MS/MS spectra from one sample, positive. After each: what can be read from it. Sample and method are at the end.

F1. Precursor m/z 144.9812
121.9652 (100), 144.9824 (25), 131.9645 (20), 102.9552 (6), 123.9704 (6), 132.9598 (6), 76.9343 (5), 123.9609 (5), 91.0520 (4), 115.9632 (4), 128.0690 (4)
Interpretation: Best ion formula, uncertain: C2H7ClO3P+. A better scan would help confirm this. Some main peaks are unassigned, so the spectrum may be mixed. Observed at 496 s.

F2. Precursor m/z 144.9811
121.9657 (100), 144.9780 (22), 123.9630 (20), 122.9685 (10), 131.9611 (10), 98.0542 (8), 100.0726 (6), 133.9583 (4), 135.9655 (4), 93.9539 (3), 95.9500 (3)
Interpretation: Likely inorganic or metal-containing ion. Observed at 497 s.

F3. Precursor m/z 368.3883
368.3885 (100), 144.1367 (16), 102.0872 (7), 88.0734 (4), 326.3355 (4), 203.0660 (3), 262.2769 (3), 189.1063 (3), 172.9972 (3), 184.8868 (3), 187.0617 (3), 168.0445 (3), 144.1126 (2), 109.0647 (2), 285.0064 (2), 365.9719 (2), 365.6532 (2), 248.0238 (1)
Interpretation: Best ion formula, uncertain: C24H50NO+. Observed at 498 s.

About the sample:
Sample origin: Raoultella ornithinolytica
Instrument: maXis 4G
Medium: tryptic soy broth
Extract: solid-phase extraction, methanol eluate
Material: culture supernatant
Data set: AMG Bloom Attack
Tags: bacteria, cultures, bloom
